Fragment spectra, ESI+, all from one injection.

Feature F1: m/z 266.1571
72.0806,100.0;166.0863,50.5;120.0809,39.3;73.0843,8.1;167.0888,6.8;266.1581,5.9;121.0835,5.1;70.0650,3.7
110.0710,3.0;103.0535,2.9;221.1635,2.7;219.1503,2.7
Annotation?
Fragments with one fitting formula: 72.0806 C4H10N+. tR 101 s.

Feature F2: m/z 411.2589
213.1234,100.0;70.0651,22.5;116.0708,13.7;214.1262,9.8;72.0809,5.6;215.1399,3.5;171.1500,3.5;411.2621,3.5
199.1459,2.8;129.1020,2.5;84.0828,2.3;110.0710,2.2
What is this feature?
[M+H]+ of C20H34N4O5; probably CC(C)C(N)C(=O)NC(C(=O)N1CCCC1C(=O)N1CCCC1C(=O)O)C(C)C or a near isomer. Class: Polypeptides. (p = 0.76). tR 102 s.
Chance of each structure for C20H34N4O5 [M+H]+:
- CC(C)C(N)C(=O)NC(C(=O)N1CCCC1C(=O)N1CCCC1C(=O)O)C(C)C 0.76
- other 0.24
Peak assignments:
- 411.2621 C20H35N4O5+ precursor
- 213.1234 C10H17N2O3+
- 116.0708 C5H10NO2+
- 72.0809 C4H10N+
- 70.0651 C4H8N+

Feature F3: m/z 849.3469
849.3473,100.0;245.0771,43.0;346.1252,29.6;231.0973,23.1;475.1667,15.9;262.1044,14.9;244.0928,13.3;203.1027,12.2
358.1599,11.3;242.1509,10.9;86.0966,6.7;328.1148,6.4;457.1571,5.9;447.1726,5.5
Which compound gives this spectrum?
Ion C33H53N8O18+, likely [M+H]+ of C33H52N8O18; structure open. A better scan would help confirm this. (p = 0.80). tR 103 s.
Peak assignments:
- 849.3473 C33H53N8O18+ precursor
- 346.1252 C14H16N7O4+
- 328.1148 C14H14N7O3+
- 262.1044 C10H12N7O2+
- 86.0966 C5H12N+

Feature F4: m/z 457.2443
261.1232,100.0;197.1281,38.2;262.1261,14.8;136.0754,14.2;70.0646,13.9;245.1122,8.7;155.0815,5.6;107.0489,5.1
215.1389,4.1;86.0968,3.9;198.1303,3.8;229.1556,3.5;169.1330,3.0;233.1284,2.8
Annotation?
[M+H]+ of C24H32N4O5; a weak lead is Mabetailiamide, CC(C)C1NC(=O)C2CCCN2C(=O)C(Cc2ccc(O)cc2)NC(=O)C2CCCN2C1=O or something close to it. Class: Carboxylic acids and derivatives. (p = 0.60). tR 106 s.
Chance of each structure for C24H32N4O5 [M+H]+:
- Mabetailiamide, CC(C)C1NC(=O)C2CCCN2C(=O)C(Cc2ccc(O)cc2)NC(=O)C2CCCN2C1=O 0.60
- other 0.40
Peak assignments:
- 261.1232 C14H17N2O3+
- 245.1122 C10H17N2O5+
- 215.1389 C10H19N2O3+
- 197.1281 C10H17N2O2+
- 155.0815 C7H11N2O2+
- 136.0754 C8H10NO+
- 107.0489 C7H7O+
- 70.0646 C4H8N+

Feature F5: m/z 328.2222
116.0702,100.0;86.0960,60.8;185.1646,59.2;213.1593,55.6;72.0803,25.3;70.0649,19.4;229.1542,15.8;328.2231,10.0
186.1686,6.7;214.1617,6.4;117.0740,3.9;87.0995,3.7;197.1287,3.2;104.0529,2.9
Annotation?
[M+H]+ of C16H29N3O4; a weak lead is Leu-Val-Pro, CC(C)CC(N)C(=O)NC(C(=O)N1CCCC1C(=O)O)C(C)C or something close to it. Class: Carboxylic acids and derivatives. (p = 0.52). tR 108 s.
Chance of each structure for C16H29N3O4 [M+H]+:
- Ile-Val-Pro, CCC(C)C(N)C(=O)NC(C(=O)N1CCCC1C(=O)O)C(C)C 0.10
- Val-Ile-Pro, CCC(C)C(NC(=O)C(N)C(C)C)C(=O)N1CCCC1C(=O)O 0.08
- Leu-Val-Pro, CC(C)CC(N)C(=O)NC(C(=O)N1CCCC1C(=O)O)C(C)C 0.06
- Val-Leu-Pro, CC(C)CC(NC(=O)C(N)C(C)C)C(=O)N1CCCC1C(=O)O 0.04
- other 0.72
Peak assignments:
- 328.2231 C16H30N3O4+ precursor
- 213.1593 C11H21N2O2+
- 185.1646 C10H21N2O+
- 116.0702 C5H10NO2+
- 86.0960 C5H12N+
- 72.0803 C4H10N+
- 70.0649 C4H8N+

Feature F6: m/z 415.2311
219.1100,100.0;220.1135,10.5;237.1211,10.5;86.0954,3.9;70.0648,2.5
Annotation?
Best ion formula, uncertain: C20H32N4NaO4+. (p = 0.80). tR 112 s.
Peak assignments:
- 237.1211 C10H18N2NaO3+
- 219.1100 C10H16N2NaO2+

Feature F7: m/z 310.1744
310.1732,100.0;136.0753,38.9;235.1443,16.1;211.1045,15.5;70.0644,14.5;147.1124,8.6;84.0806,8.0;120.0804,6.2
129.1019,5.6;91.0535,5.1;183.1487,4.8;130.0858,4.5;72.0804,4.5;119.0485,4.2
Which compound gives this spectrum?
Best ion formula, uncertain: C13H25N3NaO4+. A better scan would help confirm this. (p = 0.64). tR 115 s.
Peak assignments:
- 310.1732 C13H25N3NaO4+ precursor
- 235.1443 C13H19N2O2+
- 211.1045 C8H16N2NaO3+
- 147.1124 C6H15N2O2+
- 136.0753 C8H10NO+
- 130.0858 C6H12NO2+
- 129.1019 C6H13N2O+
- 119.0485 C8H7O+
- 91.0535 C7H7+
- 84.0806 C5H10N+
- 72.0804 C4H10N+
- 70.0644 C4H8N+

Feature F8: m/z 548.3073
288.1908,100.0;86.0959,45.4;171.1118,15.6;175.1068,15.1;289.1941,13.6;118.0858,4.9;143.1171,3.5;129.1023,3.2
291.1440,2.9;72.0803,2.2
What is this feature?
Fragments with one fitting formula: 86.0959 C5H12N+. Commonly read as 86.0959 (leucine or isoleucine immonium), though other structures fit. tR 116 s.

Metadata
Instrument: impact
Preparation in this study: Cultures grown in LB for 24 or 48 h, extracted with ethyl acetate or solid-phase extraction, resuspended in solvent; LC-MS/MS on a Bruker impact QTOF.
This injection: run type: medium control; medium: LB; extract: solid-phase extraction; time: 48 h
Study: Burkholderia trimethoprim LB
